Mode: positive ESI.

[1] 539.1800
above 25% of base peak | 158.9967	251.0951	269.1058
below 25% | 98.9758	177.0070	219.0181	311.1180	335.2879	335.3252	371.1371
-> Candidate ion formulas, none certain: C22H37O11P2+, score 0.19. Retention time: 255 s.

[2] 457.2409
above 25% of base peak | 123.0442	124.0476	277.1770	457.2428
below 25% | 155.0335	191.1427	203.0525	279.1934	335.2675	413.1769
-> Likely formula C21H38O9 ([M+Na]+, ion C21H38NaO9+). This scan alone may not settle the call. Confidence 0.91. Retention time: 263 s.
Assigned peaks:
457.2428: C21H38NaO9+ precursor
413.1769: C18H30NaO9+
279.1934: C15H28NaO3+
277.1770: C15H26NaO3+
203.0525: C6H12NaO6+
191.1427: C13H19O+
123.0442: C7H7O2+

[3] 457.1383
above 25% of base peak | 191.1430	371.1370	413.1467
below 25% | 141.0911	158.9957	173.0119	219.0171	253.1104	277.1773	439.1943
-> Losses from the precursor: C3H2O3 to 371.1370. Fragments with one fitting formula: 141.0911 C8H13O2+. Retention time: 273 s.

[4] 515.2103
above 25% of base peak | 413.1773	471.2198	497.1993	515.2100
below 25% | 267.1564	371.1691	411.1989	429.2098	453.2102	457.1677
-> Likely formula C22H36O12 ([M+Na]+, ion C22H36NaO12+). Confidence 0.89. Retention time: 275 s.
Assigned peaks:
515.2100: C22H36NaO12+ precursor
497.1993: C22H34NaO11+
471.2198: C21H36NaO10+
457.1677: C19H30NaO11+
453.2102: C21H34NaO9+
429.2098: C19H34NaO9+
413.1773: C18H30NaO9+
411.1989: C19H32NaO8+
267.1564: C13H24NaO4+

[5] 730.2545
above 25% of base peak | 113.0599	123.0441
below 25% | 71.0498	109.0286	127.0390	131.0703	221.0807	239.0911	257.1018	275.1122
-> Likely formula C32H40O18 ([M+NH4]+, ion C32H44NO18+). Confidence 0.88. Retention time: 276 s.
Assigned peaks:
275.1122: C12H19O7+
257.1018: C12H17O6+
239.0911: C12H15O5+
221.0807: C12H13O4+
131.0703: C6H11O3+
123.0441: C7H7O2+
113.0599: C6H9O2+
109.0286: C6H5O2+
71.0498: C4H7O+

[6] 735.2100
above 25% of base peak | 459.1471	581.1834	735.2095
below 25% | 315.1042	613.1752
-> Ion formula probably C32H40NaO18+. Confidence 0.85. Retention time: 276 s.
Assigned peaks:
735.2095: C32H40NaO18+ precursor
581.1834: C25H34NaO14+
459.1471: C18H28NaO12+
315.1042: C12H20NaO8+

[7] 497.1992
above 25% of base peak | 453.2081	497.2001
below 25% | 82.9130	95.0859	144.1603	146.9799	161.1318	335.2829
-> Likely formula C22H34O11 ([M+Na]+, ion C22H34NaO11+). This scan alone may not settle the call. Confidence 0.88. Retention time: 277 s.
Assigned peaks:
497.2001: C22H34NaO11+ precursor
453.2081: C21H34NaO9+
161.1318: C12H17+
95.0859: C7H11+

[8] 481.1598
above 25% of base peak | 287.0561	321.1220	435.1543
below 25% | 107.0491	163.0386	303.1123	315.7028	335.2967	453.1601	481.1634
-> Losses from the precursor: CH2O2 to 435.1543. Candidate ion formulas, none certain: C25H25N2O8+, score 0.82. The first would be C25H24N2O8 as [M+H]+. Under C25H25N2O8+: peaks explained: 435.1543 C24H23N2O6+, 303.1123 C19H15N2O2+, 287.0561 C15H11O6+, 163.0386 C9H7O3+, 107.0491 C7H7O+. Retention time: 279 s.

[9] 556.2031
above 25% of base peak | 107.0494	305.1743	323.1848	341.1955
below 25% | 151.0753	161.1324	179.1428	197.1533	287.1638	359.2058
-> Likely formula C25H30O13 ([M+NH4]+, ion C25H34NO13+). This scan alone may not settle the call. Confidence 0.88. Retention time: 285 s.
Assigned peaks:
341.1955: C18H29O6+
323.1848: C18H27O5+
305.1743: C18H25O4+
287.1638: C18H23O3+
197.1533: C12H21O2+
179.1428: C12H19O+
161.1324: C12H17+
151.0753: C9H11O2+
107.0494: C7H7O+
Ranked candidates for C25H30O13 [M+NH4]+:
O=C(OCc1ccccc1)c1cc(O)ccc1OC1OC(COC2OCC(O)C(O)C2O)C(O)C(O)C1O (in silico): 0.06
O=C(OCc1ccccc1)c1c(O)cccc1OC1OC(COC2OCC(O)C(O)C2O)C(O)C(O)C1O (in silico): 0.04
O=C(OCc1ccccc1)c1ccc(OC2OC(COC3OCC(O)C(O)C3O)C(O)C(O)C2O)cc1O: 0.03
none of these: 0.87

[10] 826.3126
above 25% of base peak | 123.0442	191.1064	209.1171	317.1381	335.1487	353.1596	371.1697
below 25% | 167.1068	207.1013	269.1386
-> Likely formula C38H48O19 ([M+NH4]+, ion C38H52NO19+). Confidence 0.80. Retention time: 292 s.
Assigned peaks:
371.1697: C18H27O8+
353.1596: C18H25O7+
335.1487: C18H23O6+
317.1381: C18H21O5+
269.1386: C14H21O5+
209.1171: C12H17O3+
207.1013: C12H15O3+
191.1064: C12H15O2+
167.1068: C10H15O2+
123.0442: C7H7O2+

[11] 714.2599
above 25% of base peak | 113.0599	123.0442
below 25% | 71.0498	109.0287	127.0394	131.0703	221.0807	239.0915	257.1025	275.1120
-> Ion formula probably C32H44NO17+. Confidence 0.73. Retention time: 294 s.
Assigned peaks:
275.1120: C12H19O7+
257.1025: C12H17O6+
239.0915: C12H15O5+
221.0807: C12H13O4+
131.0703: C6H11O3+
123.0442: C7H7O2+
113.0599: C6H9O2+
109.0287: C6H5O2+
71.0498: C4H7O+

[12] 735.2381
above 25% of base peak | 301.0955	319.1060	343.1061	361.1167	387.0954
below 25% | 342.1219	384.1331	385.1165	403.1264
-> Candidate ion formulas, none certain: C28H49O18P2+, score 0.26. Retention time: 297 s.

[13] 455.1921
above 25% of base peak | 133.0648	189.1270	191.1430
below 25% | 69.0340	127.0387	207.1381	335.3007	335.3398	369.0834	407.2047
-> Ion formula probably C22H31O10+. Confidence 0.51. Retention time: 304 s.
Assigned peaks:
369.0834: C16H17O10+
207.1381: C13H19O2+
191.1430: C13H19O+
189.1270: C13H17O+
133.0648: C9H9O+
127.0387: C6H7O3+
69.0340: C4H5O+

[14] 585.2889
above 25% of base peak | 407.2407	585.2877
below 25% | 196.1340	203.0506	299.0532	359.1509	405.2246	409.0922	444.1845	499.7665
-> Ion formula probably C27H46NaO12+. This scan alone may not settle the call. Confidence 0.72. Retention time: 304 s.
Assigned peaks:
585.2877: C27H46NaO12+ precursor
407.2407: C21H36NaO6+
405.2246: C21H34NaO6+

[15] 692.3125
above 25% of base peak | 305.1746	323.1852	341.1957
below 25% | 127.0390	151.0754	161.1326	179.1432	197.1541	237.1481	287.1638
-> Likely formula C31H46O16 ([M+NH4]+, ion C31H50NO16+). Confidence 0.84. Retention time: 305 s.
Assigned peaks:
341.1957: C18H29O6+
323.1852: C18H27O5+
305.1746: C18H25O4+
287.1638: C18H23O3+
237.1481: C14H21O3+
197.1541: C12H21O2+
179.1432: C12H19O+
161.1326: C12H17+
151.0754: C9H11O2+
127.0390: C6H7O3+

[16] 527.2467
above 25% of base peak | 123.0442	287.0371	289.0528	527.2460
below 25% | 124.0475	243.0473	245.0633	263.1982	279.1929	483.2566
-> Likely formula C24H40O11 ([M+Na]+, ion C24H40NaO11+). Confidence 0.87. Retention time: 307 s.
Assigned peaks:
527.2460: C24H40NaO11+ precursor
483.2566: C23H40NaO9+
289.0528: C9H14NaO9+
287.0371: C9H12NaO9+
279.1929: C15H28NaO3+
263.1982: C15H28NaO2+
245.0633: C8H14NaO7+
243.0473: C8H12NaO7+
123.0442: C7H7O2+

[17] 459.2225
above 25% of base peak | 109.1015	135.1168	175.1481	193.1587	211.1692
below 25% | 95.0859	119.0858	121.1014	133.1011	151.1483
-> [M+H]+ of C22H34O10; a weak lead is CC1=CC(=O)CC(C)(C)C1CCC(C)OC1OC(COC(=O)CC(=O)O)C(O)C(O)C1O or something close to it. Likely class: Fatty Acyls. Confidence 0.70. Retention time: 312 s.
Assigned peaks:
211.1692: C13H23O2+
193.1587: C13H21O+
175.1481: C13H19+
151.1483: C11H19+
135.1168: C10H15+
133.1011: C10H13+
121.1014: C9H13+
119.0858: C9H11+
109.1015: C8H13+
95.0859: C7H11+
Ranked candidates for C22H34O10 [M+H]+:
CC1=CC(=O)CC(C)(C)C1CCC(C)OC1OC(COC(=O)CC(=O)O)C(O)C(O)C1O: 0.70
none of these: 0.30

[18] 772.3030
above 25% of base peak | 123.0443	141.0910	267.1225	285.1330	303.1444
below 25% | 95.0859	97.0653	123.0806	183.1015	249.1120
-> Likely formula C35H46O18 ([M+NH4]+, ion C35H50NO18+). Likely class: Tannins. Confidence 0.86. Retention time: 314 s.
Assigned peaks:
303.1444: C14H23O7+
285.1330: C14H21O6+
267.1225: C14H19O5+
249.1120: C14H17O4+
183.1015: C10H15O3+
141.0910: C8H13O2+
123.0806: C8H11O+
123.0443: C7H7O2+
97.0653: C6H9O+
95.0859: C7H11+

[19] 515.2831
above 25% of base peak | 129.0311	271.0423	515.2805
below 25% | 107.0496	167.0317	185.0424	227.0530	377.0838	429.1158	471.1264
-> Fragments with one fitting formula: 107.0496 C7H7O+. Candidate ion formulas, none certain: C24H44NaO10+, score 0.27. Retention time: 314 s.

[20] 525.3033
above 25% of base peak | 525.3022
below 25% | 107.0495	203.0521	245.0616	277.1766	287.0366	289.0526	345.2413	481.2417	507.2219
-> Likely formula C26H46O9 ([M+Na]+, ion C26H46NaO9+). Confidence 0.76. Retention time: 318 s.
Assigned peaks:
525.3022: C26H46NaO9+ precursor
481.2417: C23H38NaO9+
345.2413: C20H34NaO3+
289.0526: C9H14NaO9+
287.0366: C9H12NaO9+
277.1766: C15H26NaO3+
203.0521: C6H12NaO6+
107.0495: C7H7O+

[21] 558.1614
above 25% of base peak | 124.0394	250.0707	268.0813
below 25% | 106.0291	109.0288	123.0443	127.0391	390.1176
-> Candidate ion formulas, none certain: C27H28NO12+, score 0.81. Under C27H28NO12+: peaks explained: 390.1176 C19H20NO8+, 268.0813 C12H14NO6+, 250.0707 C12H12NO5+, 127.0391 C6H7O3+, 123.0443 C7H7O2+, 109.0288 C6H5O2+. Retention time: 323 s.

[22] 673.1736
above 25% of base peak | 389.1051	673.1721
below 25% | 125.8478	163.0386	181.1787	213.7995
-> Ion formula probably C30H34NaO16+. Confidence 0.78. Retention time: 330 s.
Assigned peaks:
673.1721: C30H34NaO16+ precursor
389.1051: C14H22NaO11+
163.0386: C9H7O3+

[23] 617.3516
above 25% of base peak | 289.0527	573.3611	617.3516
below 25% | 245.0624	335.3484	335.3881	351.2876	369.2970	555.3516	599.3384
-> Likely formula C29H54O12 ([M+Na]+, ion C29H54NaO12+). Confidence 0.87. Retention time: 336 s.
Assigned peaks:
617.3516: C29H54NaO12+ precursor
599.3384: C29H52NaO11+
573.3611: C28H54NaO10+
555.3516: C28H52NaO9+
369.2970: C20H42NaO4+
351.2876: C20H40NaO3+
289.0527: C9H14NaO9+
245.0624: C8H14NaO7+

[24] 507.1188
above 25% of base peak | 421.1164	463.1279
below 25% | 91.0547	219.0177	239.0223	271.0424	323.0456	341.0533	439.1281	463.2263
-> Losses from the precursor: CO2 to 463.1279. Fragments with one fitting formula: 91.0547 C7H7+. Retention time: 357 s.

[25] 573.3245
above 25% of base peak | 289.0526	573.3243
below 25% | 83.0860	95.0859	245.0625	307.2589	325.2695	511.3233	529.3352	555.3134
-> Ion formula probably C29H49O11+. This scan alone may not settle the call. Retention time: 359 s.

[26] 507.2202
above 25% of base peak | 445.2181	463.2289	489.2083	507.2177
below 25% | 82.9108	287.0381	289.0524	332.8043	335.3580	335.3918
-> Likely formula C24H36O10 ([M+Na]+, ion C24H36NaO10+). Confidence 0.72. Retention time: 361 s.
Assigned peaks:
507.2177: C24H36NaO10+ precursor
489.2083: C24H34NaO9+
463.2289: C23H36NaO8+
445.2181: C23H34NaO7+
289.0524: C9H14NaO9+
287.0381: C9H12NaO9+

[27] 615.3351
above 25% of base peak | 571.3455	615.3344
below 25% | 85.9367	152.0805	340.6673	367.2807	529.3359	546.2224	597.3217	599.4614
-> Likely formula C29H52O12 ([M+Na]+, ion C29H52NaO12+). This scan alone may not settle the call. Confidence 0.81. Retention time: 362 s.
Assigned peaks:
615.3344: C29H52NaO12+ precursor
571.3455: C28H52NaO10+
529.3359: C26H50NaO9+
367.2807: C20H40NaO4+

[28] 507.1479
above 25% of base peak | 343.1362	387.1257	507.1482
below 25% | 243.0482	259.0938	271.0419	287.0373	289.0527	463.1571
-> Ion formula probably C22H28NaO12+. Confidence 0.65. Retention time: 368 s.
Assigned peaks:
507.1482: C22H28NaO12+ precursor
463.1571: C21H28NaO10+
387.1257: C15H24NaO10+
343.1362: C14H24NaO8+
289.0527: C9H14NaO9+
287.0373: C9H12NaO9+
271.0419: C9H12NaO8+
259.0938: C13H16NaO4+

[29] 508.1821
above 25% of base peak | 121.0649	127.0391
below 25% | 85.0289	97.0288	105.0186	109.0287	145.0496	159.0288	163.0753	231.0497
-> Likely formula C24H26O11 ([M+NH4]+, ion C24H30NO11+). Confidence 0.83. Retention time: 369 s.
Assigned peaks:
231.0497: C9H11O7+
163.0753: C10H11O2+
159.0288: C6H7O5+
145.0496: C6H9O4+
127.0391: C6H7O3+
121.0649: C8H9O+
109.0287: C6H5O2+
105.0186: C3H5O4+
97.0288: C5H5O2+
85.0289: C4H5O2+

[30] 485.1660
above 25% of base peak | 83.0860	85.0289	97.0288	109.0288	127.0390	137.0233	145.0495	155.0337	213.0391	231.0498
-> Likely formula C22H28O12 ([M+H]+, ion C22H29O12+). Confidence 0.84. Retention time: 377 s.
Assigned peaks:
231.0498: C9H11O7+
213.0391: C9H9O6+
155.0337: C7H7O4+
145.0495: C6H9O4+
137.0233: C7H5O3+
127.0390: C6H7O3+
109.0288: C6H5O2+
97.0288: C5H5O2+
85.0289: C4H5O2+
83.0860: C6H11+

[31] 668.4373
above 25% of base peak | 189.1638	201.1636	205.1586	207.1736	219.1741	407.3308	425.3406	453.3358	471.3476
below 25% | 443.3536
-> Ion formula C36H62NO10+; adduct and structure open. Likely class: Prenol lipids. Confidence 0.99. Retention time: 381 s.
Assigned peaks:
471.3476: C30H47O4+
443.3536: C29H47O3+
425.3406: C29H45O2+
219.1741: C15H23O+
207.1736: C14H23O+
205.1586: C14H21O+
201.1636: C15H21+
189.1638: C14H21+

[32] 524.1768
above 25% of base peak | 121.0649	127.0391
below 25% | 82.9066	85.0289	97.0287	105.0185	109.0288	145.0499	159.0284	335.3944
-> Likely formula C24H26O12 ([M+NH4]+, ion C24H30NO12+). Confidence 0.89. Retention time: 381 s.
Assigned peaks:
159.0284: C6H7O5+
145.0499: C6H9O4+
127.0391: C6H7O3+
121.0649: C8H9O+
109.0288: C6H5O2+
105.0185: C3H5O4+
97.0287: C5H5O2+
85.0289: C4H5O2+

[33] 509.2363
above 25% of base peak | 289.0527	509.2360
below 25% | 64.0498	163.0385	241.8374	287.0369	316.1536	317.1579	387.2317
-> Ion formula probably C24H38NaO10+. Confidence 0.51. Retention time: 397 s.
Assigned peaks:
509.2360: C24H38NaO10+ precursor
317.1579: C13H26NaO7+
289.0527: C9H14NaO9+
287.0369: C9H12NaO9+
163.0385: C9H7O3+

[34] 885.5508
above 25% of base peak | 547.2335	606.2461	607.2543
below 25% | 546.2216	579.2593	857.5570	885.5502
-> [M+H]+ of C55H72N4O6; a weak lead is Pheophytin-b, C=Cc1c(C)c2cc3nc(c4c5[nH]c(cc6nc(cc1[nH]2)C(C=O)=C6CC)c(C)c5C(=O)C4C(=O)OC)C(CCC(=O)OCC=C(C)CCCC(C)CCCC(C)CCCC(C)C)C3C or something close to it. Likely class: Tetrapyrroles and derivatives. Confidence 0.67. Retention time: 458 s.
Assigned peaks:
885.5502: C55H73N4O6+ precursor
857.5570: C54H73N4O5+
607.2543: C35H35N4O6+
606.2461: C35H34N4O6+•
579.2593: C34H35N4O5+
547.2335: C33H31N4O4+
Ranked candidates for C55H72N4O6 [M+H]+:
Pheophytin-b, C=Cc1c(C)c2cc3nc(c4c5[nH]c(cc6nc(cc1[nH]2)C(C=O)=C6CC)c(C)c5C(=O)C4C(=O)OC)C(CCC(=O)OCC=C(C)CCCC(C)CCCC(C)CCCC(C)C)C3C: 0.67
none of these: 0.33

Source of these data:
Species: Origanum
MS platform: Orbitrap Fusion
Material: flower
Setting: botanical garden, adult live plants
Project: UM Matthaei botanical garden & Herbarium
